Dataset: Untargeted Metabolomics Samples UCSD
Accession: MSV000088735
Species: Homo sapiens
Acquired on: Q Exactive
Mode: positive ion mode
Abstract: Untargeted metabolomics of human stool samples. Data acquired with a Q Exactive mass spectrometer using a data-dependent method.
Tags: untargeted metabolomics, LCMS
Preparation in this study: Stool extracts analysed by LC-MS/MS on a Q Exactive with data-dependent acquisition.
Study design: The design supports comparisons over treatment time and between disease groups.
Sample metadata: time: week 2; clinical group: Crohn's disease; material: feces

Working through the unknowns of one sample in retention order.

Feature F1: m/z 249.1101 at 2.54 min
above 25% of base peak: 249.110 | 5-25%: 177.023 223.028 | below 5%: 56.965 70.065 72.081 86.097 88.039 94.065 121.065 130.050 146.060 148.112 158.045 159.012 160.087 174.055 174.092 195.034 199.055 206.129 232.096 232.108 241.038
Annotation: Best ion formula, uncertain: C12H18NaO4+. This scan alone may not settle the call.

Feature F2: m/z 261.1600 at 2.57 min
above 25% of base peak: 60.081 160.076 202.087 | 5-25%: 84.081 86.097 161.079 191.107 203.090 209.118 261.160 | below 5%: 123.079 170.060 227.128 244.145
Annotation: Tentatively COC(=O)C(Cc1c[nH]c2ccccc12)[N+](C)(C)C (C15H21N2O2, [M]+). Likely class: Carboxylic acids and derivatives. (p = 0.70).
Ranked candidates for C15H21N2O2 [M]+: 0.70 COC(=O)C(Cc1c[nH]c2ccccc12)[N+](C)(C)C; 0.30 none of these
Peak assignments: 261.160: precursor; 202.087: C12H12NO2+ loss of C3H9N; 191.107: C12H15O2+ loss of C3H6N2; 160.076: C10H10NO+; 86.097: C5H12N+; 84.081: C5H10N+; 60.081: C3H10N+

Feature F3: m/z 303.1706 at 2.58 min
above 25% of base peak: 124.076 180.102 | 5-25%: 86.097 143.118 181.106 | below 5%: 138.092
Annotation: Best ion formula, uncertain: C17H23N2O3+. (p = 0.53).
Peak assignments: 180.102: C10H14NO2+; 143.118: C7H15N2O+; 138.092: C8H12NO+; 124.076: C7H10NO+; 86.097: C5H12N+

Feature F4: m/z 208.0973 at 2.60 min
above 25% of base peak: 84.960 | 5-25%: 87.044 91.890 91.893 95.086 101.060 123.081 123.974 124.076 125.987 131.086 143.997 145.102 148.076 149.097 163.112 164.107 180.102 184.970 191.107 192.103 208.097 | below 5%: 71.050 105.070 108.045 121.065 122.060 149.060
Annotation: The ion is C11H14NO3+. This scan alone may not settle the call. Some main peaks are unassigned, so the spectrum may be mixed.

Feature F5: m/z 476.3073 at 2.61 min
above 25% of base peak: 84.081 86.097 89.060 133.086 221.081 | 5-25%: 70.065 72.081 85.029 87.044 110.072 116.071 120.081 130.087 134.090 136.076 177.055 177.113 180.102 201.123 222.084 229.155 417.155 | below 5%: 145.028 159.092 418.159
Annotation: Best ion formula, uncertain: C20H46NO11+. (p = 0.89).
Peak assignments: 221.081: C12H13O4+; 180.102: C10H14NO2+; 177.113: C8H17O4+; 177.055: C10H9O3+; 145.028: C9H5O2+; 133.086: C6H13O3+; 89.060: C4H9O2+; 87.044: C4H7O2+; 85.029: C4H5O2+

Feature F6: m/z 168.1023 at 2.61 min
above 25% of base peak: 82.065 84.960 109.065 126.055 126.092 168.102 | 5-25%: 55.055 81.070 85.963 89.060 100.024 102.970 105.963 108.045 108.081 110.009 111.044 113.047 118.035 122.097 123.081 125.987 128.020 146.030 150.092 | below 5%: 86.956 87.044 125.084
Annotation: The ion is C9H14NO2+.

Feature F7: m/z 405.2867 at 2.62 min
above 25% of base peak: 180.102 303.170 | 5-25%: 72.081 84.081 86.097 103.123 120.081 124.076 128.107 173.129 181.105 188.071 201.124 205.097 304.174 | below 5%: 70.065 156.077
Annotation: Low-mass fragments fit 173.129 C8H17N2O2+, 128.107 C7H14NO+, 124.076 C7H10NO+, 120.081 C8H10N+, 103.123 C5H15N2+, 86.097 C5H12N+, 84.081 C5H10N+, 72.081 C4H10N+. Often a marker: 120.081 (phenylalanine immonium), 86.097 (leucine or isoleucine immonium); isomers are possible. Ranked ion formulas (unconfirmed): C22H37N4O3+ (score 0.42, explains 88%). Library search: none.

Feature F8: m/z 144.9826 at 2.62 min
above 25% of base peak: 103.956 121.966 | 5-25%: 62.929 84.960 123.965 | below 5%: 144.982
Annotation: Reads as inorganic or metal-containing ion. (p = 0.80)

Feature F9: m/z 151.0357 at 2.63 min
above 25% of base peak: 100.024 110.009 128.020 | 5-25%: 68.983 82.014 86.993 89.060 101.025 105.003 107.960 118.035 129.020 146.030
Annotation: Reads as magnesium adduct ion (MgC5H7N2O2+). (p = 0.79)

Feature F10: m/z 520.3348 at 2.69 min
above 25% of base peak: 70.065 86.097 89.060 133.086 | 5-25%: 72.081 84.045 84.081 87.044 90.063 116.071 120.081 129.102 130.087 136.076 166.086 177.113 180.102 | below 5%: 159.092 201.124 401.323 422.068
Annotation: Best ion formula, uncertain: C22H50NO12+. (p = 0.81).
Peak assignments: 180.102: C10H14NO2+; 177.113: C8H17O4+; 166.086: C9H12NO2+; 133.086: C6H13O3+; 89.060: C4H9O2+; 87.044: C4H7O2+

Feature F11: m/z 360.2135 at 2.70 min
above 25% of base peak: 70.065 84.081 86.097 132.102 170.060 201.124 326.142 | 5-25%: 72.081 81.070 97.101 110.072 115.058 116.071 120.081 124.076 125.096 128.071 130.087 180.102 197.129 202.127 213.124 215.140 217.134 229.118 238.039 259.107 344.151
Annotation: C16H30N3O6+; most likely C16H29N3O6 as [M+H]+. No structure assigned. This scan alone may not settle the call. (p = 0.92).
Ranked candidates for C16H29N3O6 [M+H]+: 0.07 Ile-Asp-Ile, CCC(C)C(N)C(=O)NC(CC(=O)O)C(=O)NC(C(=O)O)C(C)CC; 0.04 Asp-Ile-Ile, CCC(C)C(NC(=O)C(NC(=O)C(N)CC(=O)O)C(C)CC)C(=O)O; 0.89 none of these
Peak assignments: 229.118: C10H17N2O4+; 217.134: C13H17N2O+; 215.140: C10H19N2O3+; 213.124: C10H17N2O3+; 201.124: C9H17N2O3+; 197.129: C10H17N2O2+; 180.102: C10H14NO2+; 170.060: C11H8NO+; 132.102: C6H14NO2+; 130.087: C6H12NO2+; 128.071: C6H10NO2+; 125.096: C8H13O+; 124.076: C7H10NO+; 120.081: C8H10N+; 116.071: C5H10NO2+; 110.072: C5H8N3+; 97.101: C7H13+; 86.097: C5H12N+; 84.081: C5H10N+; 81.070: C6H9+; 72.081: C4H10N+; 70.065: C4H8N+

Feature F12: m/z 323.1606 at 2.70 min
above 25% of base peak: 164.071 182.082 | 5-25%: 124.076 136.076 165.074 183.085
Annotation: Best ion formula, uncertain: C16H23N2O5+. (p = 0.51).
Peak assignments: 182.082: C9H12NO3+; 164.071: C9H10NO2+; 136.076: C8H10NO+; 124.076: C7H10NO+

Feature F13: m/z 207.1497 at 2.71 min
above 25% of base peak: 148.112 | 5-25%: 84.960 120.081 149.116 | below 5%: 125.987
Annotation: Best ion formula, uncertain: C12H19N2O+. The call may need more than this one scan. (p = 0.81).
Peak assignments: 148.112: C10H14N+ loss of C2H5NO; 120.081: C8H10N+ loss of C4H9NO

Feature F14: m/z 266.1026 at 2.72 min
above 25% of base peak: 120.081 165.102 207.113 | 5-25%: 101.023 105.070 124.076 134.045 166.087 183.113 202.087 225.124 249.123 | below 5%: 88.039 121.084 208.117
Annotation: The ion is C13H16NO5+. Some main peaks are unassigned, so the spectrum may be mixed.

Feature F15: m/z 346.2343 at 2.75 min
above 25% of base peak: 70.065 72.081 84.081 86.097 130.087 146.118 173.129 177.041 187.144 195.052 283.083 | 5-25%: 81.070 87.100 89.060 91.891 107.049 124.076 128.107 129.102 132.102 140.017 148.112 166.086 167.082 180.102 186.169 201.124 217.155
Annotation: Tentatively Thr-Leu-Ile, CCC(C)C(NC(=O)C(CC(C)C)NC(=O)C(N)C(C)O)C(=O)O or a related isomer (C16H31N3O5, [M+H]+). This scan alone may not settle the call. (p = 0.51).
Peak assignments: 217.155: C10H21N2O3+; 201.124: C9H17N2O3+; 187.144: C9H19N2O2+; 180.102: C10H14NO2+; 173.129: C8H17N2O2+; 167.082: C8H11N2O2+; 166.086: C9H12NO2+; 148.112: C10H14N+; 146.118: C7H16NO2+; 132.102: C6H14NO2+; 130.087: C6H12NO2+; 129.102: C6H13N2O+; 128.107: C7H14NO+; 124.076: C7H10NO+; 107.049: C7H7O+; 89.060: C4H9O2+; 86.097: C5H12N+; 84.081: C5H10N+; 81.070: C6H9+; 72.081: C4H10N+; 70.065: C4H8N+

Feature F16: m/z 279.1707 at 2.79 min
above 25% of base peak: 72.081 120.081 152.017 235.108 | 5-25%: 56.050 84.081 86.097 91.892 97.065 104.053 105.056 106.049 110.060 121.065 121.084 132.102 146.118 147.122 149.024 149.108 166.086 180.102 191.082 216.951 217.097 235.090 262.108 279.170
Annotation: C15H23N2O3+; most likely C15H22N2O3 as [M+H]+. No structure assigned. Likely class: Carboxylic acids and derivatives. (p = 0.80).
Ranked candidates for C15H22N2O3 [M+H]+: 0.14 COC(=O)C(Cc1ccccc1)NC(=O)C(N)C(C)C; 0.07 methyl 2-(2-aminopentanoylamino)-3-phenylpropanoate, CCCC(N)C(=O)NC(Cc1ccccc1)C(=O)OC; 0.79 none of these
Peak assignments: 279.170: precursor; 235.108: C12H15N2O3+ loss of C3H8; 217.097: C12H13N2O2+ loss of C3H10O; 191.082: C10H11N2O2+ loss of C5H12O; 180.102: C10H14NO2+ loss of C5H9NO; 166.086: C9H12NO2+; 149.108: C9H13N2+; 149.024: C8H5O3+; 146.118: C7H16NO2+; 132.102: C6H14NO2+; 121.065: C8H9O+; 120.081: C8H10N+; 110.060: C6H8NO+; 97.065: C6H9O+; 86.097: C5H12N+; 84.081: C5H10N+; 72.081: C4H10N+; 56.050: C3H6N+

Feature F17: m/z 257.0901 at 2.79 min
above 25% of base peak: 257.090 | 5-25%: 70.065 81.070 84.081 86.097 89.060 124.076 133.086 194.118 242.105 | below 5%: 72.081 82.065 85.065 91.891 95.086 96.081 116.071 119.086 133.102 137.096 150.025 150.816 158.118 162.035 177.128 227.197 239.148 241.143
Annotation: C12H14N2NaO3+; most likely C12H14N2O3 as [M+Na]+. No structure assigned. This ion alone may not settle the call. (p = 0.81).
Peak assignments: 257.090: precursor; 137.096: C9H13O+; 133.102: C10H13+; 124.076: C7H10NO+; 119.086: C9H11+; 116.071: C5H10NO2+; 96.081: C6H10N+; 95.086: C7H11+; 85.065: C5H9O+; 84.081: C5H10N+; 82.065: C5H8N+; 81.070: C6H9+; 72.081: C4H10N+; 70.065: C4H8N+

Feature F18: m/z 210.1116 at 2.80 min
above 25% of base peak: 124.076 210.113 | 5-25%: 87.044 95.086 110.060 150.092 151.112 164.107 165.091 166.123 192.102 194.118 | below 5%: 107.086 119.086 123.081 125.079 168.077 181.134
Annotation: C11H16NO3+; most likely C11H15NO3 as [M+H]+. No structure assigned. (p = 0.79).
Peak assignments: 210.113: precursor; 192.102: C11H14NO2+ loss of H2O; 166.123: C10H16NO+ loss of CO2; 165.091: C10H13O2+ loss of CH3NO; 164.107: C10H14NO+ loss of CH2O2; 151.112: C10H15O+ loss of CHNO2; 150.092: C9H12NO+ loss of C2H4O2; 124.076: C7H10NO+ loss of C4H6O2; 123.081: C8H11O+ loss of C3H5NO2; 119.086: C9H11+ loss of C2H5NO3; 110.060: C6H8NO+; 107.086: C8H11+; 95.086: C7H11+; 87.044: C4H7O2+

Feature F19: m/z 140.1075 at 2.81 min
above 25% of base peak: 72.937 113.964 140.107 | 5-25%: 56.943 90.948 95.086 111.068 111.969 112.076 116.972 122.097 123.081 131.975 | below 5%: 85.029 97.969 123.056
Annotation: Best ion formula, uncertain: C8H14NO+. This ion alone may not settle the call. Some main peaks are unassigned, so the spectrum may be mixed.
